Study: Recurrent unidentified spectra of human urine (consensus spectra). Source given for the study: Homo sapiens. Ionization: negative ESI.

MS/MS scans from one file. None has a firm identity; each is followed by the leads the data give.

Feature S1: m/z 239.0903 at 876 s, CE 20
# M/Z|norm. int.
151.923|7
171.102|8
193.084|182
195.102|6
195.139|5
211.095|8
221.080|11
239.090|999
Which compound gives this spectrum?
Neutral losses: CH2O2 to 193.084. Formula candidates: C7H15N2O7- 0.10.

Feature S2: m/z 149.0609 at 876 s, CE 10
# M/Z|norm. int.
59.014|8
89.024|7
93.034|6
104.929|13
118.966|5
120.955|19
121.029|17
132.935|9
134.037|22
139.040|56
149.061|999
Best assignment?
Likely formula C9H10O2 ([M-H]-, ion C9H9O2-).

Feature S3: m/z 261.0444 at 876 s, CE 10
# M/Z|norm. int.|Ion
79.957|38|
102.933|6|
146.923|16|
147.921|5|
149.937|11|
181.050|6|C9H9O4- loss of CH4O2S
181.087|32|C10H13O3- loss of SO3
192.929|15|
193.051|20|C10H9O4- loss of H4O2S
193.927|16|
261.044|999|precursor
What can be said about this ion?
Tentative composition C10H13O6S-. (p = 0.59).
Candidates for C10H14O6S [M-H]-, with the chance of each: (3,4,5-trimethoxyphenyl)methanesulfonic acid, COc1cc(CS(=O)(=O)O)cc(OC)c1OC (10%); none of these (90%)

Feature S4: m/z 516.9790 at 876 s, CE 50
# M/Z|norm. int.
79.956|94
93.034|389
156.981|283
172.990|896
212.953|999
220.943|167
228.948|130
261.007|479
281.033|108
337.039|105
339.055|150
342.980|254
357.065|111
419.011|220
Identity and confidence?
Formula candidates: C14H13O19S- 0.08.

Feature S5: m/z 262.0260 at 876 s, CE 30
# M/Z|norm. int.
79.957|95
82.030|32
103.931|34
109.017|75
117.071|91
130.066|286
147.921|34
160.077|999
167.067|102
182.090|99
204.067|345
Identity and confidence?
By mass alone: 130.066 C9H8N-.

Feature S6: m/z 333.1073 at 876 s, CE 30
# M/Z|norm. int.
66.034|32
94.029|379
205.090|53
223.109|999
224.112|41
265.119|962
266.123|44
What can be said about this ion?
Formula candidates: C16H17N2O6- 0.15.

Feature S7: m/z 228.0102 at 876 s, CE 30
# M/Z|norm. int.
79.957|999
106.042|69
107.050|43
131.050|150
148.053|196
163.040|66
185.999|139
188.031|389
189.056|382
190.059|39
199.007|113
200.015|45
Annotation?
Neutral losses: C2H2O to 185.999, SO3 to 148.053.

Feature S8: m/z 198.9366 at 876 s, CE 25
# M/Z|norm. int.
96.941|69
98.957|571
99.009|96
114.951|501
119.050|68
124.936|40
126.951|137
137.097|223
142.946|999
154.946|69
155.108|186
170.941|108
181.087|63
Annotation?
Reads as inorganic or metal-containing ion. (p = 0.80)

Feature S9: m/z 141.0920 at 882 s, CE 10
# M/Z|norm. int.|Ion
97.029|5|C5H5O2- loss of C3H8
122.907|7|
123.081|5|C8H11O- loss of H2O
141.092|999|precursor
Identity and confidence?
Likely formula C8H14O2 ([M-H]-, ion C8H13O2-). (p = 0.92).
Candidates for C8H14O2 [M-H]-, with the chance of each: Cypionic acid, O=C(O)CCC1CCCC1 (25%); none of these (75%)

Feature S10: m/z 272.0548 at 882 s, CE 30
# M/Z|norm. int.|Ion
117.071|88|C9H9-
130.066|312|C9H8N-
132.082|33|
160.077|999|C10H10NO-
193.051|64|C10H9O4- loss of C2H2NNaO
193.087|127|
204.067|317|C11H10NO3- loss of CHNaO2
What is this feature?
Tentative composition C12H11NNaO5-. Another ion of the same compound would help confirm this. (p = 0.82)

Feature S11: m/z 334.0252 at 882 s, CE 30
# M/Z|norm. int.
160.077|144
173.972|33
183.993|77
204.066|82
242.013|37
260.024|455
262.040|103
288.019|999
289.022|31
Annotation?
Neutral losses: CH2O2 to 288.019, C2H2O3 to 260.024. Formula candidates: C13H14Cl2NO5- 0.22.

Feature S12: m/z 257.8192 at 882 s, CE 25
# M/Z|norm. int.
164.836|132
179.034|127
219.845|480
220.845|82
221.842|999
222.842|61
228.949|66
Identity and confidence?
Reads as inorganic or metal-containing ion. (p = 0.80)

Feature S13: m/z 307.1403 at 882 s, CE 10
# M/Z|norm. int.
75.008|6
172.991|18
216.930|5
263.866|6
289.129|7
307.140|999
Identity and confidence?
Tentative composition C13H23O8-.

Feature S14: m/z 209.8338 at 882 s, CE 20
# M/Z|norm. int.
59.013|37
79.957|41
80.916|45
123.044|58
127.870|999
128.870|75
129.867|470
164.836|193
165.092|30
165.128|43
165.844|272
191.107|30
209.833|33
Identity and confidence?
Reads as inorganic or metal-containing ion. (p = 0.80)

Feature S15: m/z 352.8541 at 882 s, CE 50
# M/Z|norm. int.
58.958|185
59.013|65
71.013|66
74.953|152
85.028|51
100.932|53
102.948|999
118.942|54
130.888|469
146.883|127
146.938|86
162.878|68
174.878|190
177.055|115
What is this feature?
Reads as inorganic or metal-containing ion. (p = 0.80)

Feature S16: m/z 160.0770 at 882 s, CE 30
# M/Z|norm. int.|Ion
56.014|46|C2H2NO-
57.975|73|
74.024|38|
82.030|913|C4H4NO- loss of C6H6
103.989|82|
116.050|144|C8H6N- loss of C2H4O
130.066|48|C9H8N- loss of CH2O
131.050|138|C9H7O- loss of CH3N
132.021|45|
132.045|56|C8H6NO- loss of C2H4
142.891|132|
143.890|37|
158.061|62|
160.077|999|precursor
What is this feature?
Tentative composition C10H10NO-. (p = 0.64)

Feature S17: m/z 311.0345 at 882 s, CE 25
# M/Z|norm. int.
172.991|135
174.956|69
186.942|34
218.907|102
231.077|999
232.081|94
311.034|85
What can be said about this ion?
Neutral losses: SO3 to 231.077. Formula candidates: C12H11N2O6S- 0.48.

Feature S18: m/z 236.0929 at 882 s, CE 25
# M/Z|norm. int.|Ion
88.040|999|C3H6NO2-
91.055|83|C7H7-
101.940|848|
102.948|73|
106.943|41|
145.930|468|
146.938|145|
147.045|141|C9H7O2- loss of C3H7NO2
149.060|338|C9H9O2- loss of C3H5NO2
164.071|66|C9H10NO2- loss of C3H4O2
178.050|31|
182.975|66|
193.087|142|C11H13O3- loss of HNCO
236.092|310|precursor
What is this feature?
Tentative composition C12H14NO4-. The call may need more than this one scan. (p = 0.67).
Candidates for C12H15NO4 [M-H]-, with the chance of each: 2-(2-carboxyethylamino)-3-phenylpropanoic acid, O=C(O)CCNC(Cc1ccccc1)C(=O)O (in silico) (10%); none of these (90%)

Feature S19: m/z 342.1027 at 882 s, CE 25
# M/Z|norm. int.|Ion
113.024|7|C5H5O3-
124.007|16|C2H6NO3S-
199.097|7|C10H15O4-
257.151|6|
298.112|18|C14H20NO4S- loss of CO2
324.093|8|C15H18NO5S- loss of H2O
342.102|999|precursor
Best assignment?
Tentative composition C15H20NO6S-. (p = 0.78)

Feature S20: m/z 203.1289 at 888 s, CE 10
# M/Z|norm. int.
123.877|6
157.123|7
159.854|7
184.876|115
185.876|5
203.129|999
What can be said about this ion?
Tentative composition C10H19O4-.

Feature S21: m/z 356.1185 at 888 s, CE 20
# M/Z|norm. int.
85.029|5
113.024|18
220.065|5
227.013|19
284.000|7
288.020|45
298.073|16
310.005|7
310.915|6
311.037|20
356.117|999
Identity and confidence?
By mass alone: 113.024 C5H5O3-, 85.029 C4H5O2-. Commonly read as 113.024 (hexuronic acid or hexose fragment), though other structures fit.

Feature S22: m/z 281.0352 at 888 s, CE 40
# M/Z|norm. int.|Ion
65.039|93|C5H5-
132.982|73|
179.003|102|
186.992|75|
191.003|82|
194.998|121|
207.034|97|
209.013|133|
211.029|359|
216.922|182|
227.024|220|C10H3F4N2- loss of C3H2O
233.013|205|
251.024|594|C12H3F4N2- loss of CH2O
253.040|999|C12H5F4N2- loss of CO
Annotation?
Tentative composition C13H5F4N2O-. This scan alone may not settle the call. (p = 0.70).
Candidates for C13H6F4N2O [M-H]-, with the chance of each: N#Cc1c(C(F)(F)F)cc(-c2ccc(F)cc2)[nH]c1=O (30%); none of these (70%)

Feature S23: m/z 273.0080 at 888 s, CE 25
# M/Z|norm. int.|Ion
193.051|999|C10H9O4- loss of SO3
273.008|71|precursor
Best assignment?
Likely formula C10H10O7S ([M-H]-, ion C10H9O7S-). (p = 0.74)

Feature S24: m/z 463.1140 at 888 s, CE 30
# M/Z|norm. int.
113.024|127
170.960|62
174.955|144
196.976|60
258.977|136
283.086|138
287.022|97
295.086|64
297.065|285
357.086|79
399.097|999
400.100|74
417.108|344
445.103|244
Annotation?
Neutral losses: H2O to 445.103, CH2O2 to 417.108, CH2O2 + H2O to 399.097. Formula candidates: C18H24ClN2O10- 0.20.

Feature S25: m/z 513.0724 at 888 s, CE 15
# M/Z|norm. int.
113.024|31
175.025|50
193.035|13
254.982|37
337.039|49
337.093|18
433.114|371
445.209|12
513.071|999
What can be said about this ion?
Neutral losses: SO3 to 433.114, C6H8O6 to 337.039. Formula candidates: C21H21O13S- 0.64. If right, neutral C21H22O13S, [M-H]-. If C21H21O13S-: fragment formulas: 433.114 C21H21O10-, 254.982 C6H7O9S-, 175.025 C6H7O6-, 113.024 C5H5O3-.

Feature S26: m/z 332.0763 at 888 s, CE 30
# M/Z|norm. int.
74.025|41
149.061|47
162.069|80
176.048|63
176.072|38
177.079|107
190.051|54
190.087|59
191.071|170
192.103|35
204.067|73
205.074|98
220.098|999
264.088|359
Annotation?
Formula candidates: C16H14NO7- 0.14.

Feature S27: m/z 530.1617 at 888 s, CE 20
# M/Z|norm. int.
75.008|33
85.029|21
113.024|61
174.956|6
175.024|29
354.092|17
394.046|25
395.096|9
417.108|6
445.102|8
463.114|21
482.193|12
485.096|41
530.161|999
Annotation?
By mass alone: 113.024 C5H5O3-, 75.008 C2H3O3-. Commonly read as 113.024 (hexuronic acid or hexose fragment), though other structures fit.

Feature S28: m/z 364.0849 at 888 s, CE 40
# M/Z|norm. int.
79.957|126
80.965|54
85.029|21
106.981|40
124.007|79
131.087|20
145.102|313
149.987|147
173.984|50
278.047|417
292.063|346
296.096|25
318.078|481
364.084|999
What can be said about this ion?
Neutral losses: CH2O2 to 318.078. By mass alone: 145.102 C11H13-. Formula candidates: C17H18NO6S- 0.11.

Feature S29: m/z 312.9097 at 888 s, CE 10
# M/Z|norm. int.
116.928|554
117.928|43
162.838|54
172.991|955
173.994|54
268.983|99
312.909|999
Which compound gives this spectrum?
Reads as inorganic or metal-containing ion. (p = 0.80)
